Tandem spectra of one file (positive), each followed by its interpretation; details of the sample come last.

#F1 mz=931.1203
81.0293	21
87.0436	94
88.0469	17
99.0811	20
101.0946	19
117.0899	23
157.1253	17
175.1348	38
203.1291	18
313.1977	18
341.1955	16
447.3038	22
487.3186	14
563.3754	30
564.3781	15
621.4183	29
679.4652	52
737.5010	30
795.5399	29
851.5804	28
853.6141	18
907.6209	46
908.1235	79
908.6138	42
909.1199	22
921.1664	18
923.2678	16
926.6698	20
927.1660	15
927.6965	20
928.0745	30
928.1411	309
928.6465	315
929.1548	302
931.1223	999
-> Small ions: 99.0811 C6H11O+, 87.0436 C4H7O2+. Retention time: 578 s.

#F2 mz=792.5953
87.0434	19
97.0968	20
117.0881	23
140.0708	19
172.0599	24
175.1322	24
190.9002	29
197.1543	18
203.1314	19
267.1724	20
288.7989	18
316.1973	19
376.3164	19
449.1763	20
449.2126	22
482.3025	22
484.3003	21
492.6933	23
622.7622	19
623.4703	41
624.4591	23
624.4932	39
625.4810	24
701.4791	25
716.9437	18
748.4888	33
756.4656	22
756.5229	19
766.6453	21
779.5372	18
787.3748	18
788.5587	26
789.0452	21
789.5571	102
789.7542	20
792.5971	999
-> The ion is C44H83NNaO9+. This ion alone may not settle the call. Retention time: 578 s.

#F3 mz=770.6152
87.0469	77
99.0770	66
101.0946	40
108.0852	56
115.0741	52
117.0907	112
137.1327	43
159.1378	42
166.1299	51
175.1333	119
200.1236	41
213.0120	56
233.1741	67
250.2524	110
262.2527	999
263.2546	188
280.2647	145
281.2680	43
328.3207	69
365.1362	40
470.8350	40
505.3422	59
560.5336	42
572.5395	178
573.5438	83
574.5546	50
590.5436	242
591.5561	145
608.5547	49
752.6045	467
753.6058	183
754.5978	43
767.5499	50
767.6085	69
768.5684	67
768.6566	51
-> Tentatively the lipid HexCer 38:2;O3 (C44H83NO9, [M+H]+). Retention time: 579 s.
Assigned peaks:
- 752.6045 = C44H82NO8+ (H2O lost)
- 590.5436 = C42H70O+•
- 574.5546 = C38H72NO2+ (C6H12O7 lost)
- 572.5395 = C38H70NO2+ (C6H14O7 lost)
- 328.3207 = C20H42NO2+
- 280.2647 = C18H34NO+
- 262.2527 = C18H32N+
- 250.2524 = C17H32N+
- 233.1741 = C12H25O4+
- 175.1333 = C9H19O3+
- 159.1378 = C9H19O2+
- 137.1327 = C10H17+
- 117.0907 = C6H13O2+

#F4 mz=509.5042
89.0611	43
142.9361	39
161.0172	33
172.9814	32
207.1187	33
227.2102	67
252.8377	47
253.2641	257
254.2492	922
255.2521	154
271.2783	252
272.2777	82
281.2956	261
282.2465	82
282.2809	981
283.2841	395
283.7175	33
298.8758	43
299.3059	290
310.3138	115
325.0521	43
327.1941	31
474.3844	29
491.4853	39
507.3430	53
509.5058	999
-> The ion is C32H65N2O2+. A better scan would help confirm this. Retention time: 580 s.

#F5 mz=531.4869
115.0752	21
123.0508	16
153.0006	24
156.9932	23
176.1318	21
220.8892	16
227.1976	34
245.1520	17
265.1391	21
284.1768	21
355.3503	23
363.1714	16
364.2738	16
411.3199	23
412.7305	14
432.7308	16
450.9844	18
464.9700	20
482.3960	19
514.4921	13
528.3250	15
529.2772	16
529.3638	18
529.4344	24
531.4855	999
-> The ion is C32H64N2NaO2+. This ion alone may not settle the call. Retention time: 580 s.

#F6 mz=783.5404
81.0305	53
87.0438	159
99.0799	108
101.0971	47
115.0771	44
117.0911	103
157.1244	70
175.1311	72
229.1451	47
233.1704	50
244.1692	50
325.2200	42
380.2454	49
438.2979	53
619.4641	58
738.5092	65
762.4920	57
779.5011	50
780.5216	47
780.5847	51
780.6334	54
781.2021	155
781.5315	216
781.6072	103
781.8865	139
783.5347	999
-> Small ions: 117.0911 C6H13O2+, 87.0438 C4H7O2+. Retention time: 582 s.

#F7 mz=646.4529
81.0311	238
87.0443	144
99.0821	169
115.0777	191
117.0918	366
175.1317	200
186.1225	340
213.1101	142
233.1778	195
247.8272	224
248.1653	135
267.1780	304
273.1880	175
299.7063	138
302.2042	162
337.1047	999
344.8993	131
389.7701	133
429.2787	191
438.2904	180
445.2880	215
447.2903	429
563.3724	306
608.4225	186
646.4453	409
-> Small ions: 117.0918 C6H13O2+, 87.0443 C4H7O2+. Retention time: 584 s.

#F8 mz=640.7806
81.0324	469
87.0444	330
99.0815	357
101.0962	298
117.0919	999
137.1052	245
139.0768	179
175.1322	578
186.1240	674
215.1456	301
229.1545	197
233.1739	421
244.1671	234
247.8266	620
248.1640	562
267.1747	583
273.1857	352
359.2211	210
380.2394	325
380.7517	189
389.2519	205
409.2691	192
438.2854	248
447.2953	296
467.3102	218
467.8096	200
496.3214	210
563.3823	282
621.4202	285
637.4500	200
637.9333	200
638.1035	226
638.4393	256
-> Small ions: 117.0919 C6H13O2+, 101.0962 C6H13O+, 87.0444 C4H7O2+. Retention time: 586 s.

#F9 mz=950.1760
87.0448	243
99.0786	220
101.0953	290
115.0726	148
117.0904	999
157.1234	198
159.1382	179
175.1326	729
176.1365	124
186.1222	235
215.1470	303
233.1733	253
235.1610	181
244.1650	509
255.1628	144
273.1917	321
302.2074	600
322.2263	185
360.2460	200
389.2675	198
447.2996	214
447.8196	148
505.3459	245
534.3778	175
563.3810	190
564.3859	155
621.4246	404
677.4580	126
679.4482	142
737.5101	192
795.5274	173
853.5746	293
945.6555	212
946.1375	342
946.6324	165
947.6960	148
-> Small ions: 159.1382 C9H19O2+, 87.0448 C4H7O2+. Retention time: 586 s.

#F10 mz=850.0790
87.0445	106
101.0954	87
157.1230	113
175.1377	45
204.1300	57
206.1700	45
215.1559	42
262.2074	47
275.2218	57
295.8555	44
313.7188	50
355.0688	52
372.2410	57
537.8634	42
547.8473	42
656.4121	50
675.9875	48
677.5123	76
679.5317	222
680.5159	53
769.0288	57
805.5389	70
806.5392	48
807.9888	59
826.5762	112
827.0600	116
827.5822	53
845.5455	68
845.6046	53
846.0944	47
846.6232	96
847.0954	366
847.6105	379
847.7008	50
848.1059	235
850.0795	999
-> Small ions: 157.1230 C9H17O2+, 87.0445 C4H7O2+. Retention time: 589 s.

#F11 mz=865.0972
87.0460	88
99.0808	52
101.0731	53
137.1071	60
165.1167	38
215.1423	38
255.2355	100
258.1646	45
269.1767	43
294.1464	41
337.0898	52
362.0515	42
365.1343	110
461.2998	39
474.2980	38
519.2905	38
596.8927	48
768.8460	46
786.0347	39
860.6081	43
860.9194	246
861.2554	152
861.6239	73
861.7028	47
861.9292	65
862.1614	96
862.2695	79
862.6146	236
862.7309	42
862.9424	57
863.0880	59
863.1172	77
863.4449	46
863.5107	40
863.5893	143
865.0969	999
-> Small ions: 137.1071 C8H13N2+, 99.0808 C6H11O+. Retention time: 589 s.

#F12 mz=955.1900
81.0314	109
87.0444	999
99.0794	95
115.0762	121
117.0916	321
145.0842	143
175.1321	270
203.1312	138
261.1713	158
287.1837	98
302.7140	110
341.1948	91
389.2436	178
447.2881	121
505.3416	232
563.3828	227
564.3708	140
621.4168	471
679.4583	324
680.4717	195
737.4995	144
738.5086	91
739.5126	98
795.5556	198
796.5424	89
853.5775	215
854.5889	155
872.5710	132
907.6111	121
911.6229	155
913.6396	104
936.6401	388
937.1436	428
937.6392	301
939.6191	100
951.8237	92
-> Small ions: 117.0916 C6H13O2+, 115.0762 C6H11O2+, 87.0444 C4H7O2+. Retention time: 590 s.

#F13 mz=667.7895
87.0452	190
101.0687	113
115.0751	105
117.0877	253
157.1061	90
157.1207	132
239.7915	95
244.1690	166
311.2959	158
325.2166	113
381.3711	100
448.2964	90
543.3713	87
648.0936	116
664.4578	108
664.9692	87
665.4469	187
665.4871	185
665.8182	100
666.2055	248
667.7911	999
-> Likely inorganic or metal-containing ion. A better scan would help confirm this. Retention time: 592 s.

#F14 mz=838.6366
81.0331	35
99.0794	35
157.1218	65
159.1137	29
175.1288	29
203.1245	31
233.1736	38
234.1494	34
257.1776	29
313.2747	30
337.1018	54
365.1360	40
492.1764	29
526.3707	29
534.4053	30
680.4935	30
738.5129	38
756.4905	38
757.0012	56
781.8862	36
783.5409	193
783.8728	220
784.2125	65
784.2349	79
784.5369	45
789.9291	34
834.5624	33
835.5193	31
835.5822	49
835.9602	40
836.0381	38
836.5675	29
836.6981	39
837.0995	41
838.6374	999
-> The ion is C46H89NNaO10+. This ion alone may not settle the call. Retention time: 592 s.

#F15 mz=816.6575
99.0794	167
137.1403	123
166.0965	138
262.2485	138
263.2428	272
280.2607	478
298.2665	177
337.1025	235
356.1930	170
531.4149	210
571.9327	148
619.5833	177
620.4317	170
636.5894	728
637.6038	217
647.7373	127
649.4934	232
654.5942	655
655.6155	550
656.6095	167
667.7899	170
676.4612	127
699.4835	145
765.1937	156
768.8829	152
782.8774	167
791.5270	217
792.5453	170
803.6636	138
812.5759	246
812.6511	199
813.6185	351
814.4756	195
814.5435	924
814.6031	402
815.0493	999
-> Tentative composition C46H90NO10+. Retention time: 593 s.

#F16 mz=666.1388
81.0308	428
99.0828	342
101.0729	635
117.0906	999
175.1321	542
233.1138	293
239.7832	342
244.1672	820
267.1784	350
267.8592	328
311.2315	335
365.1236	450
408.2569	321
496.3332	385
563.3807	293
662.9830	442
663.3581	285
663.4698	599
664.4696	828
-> Likely inorganic or metal-containing ion. A better scan would help confirm this. Retention time: 593 s.

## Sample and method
Organism: Homo sapiens
Instrument: maXis
Sample: material: feces
Dataset: Danone fermentation study
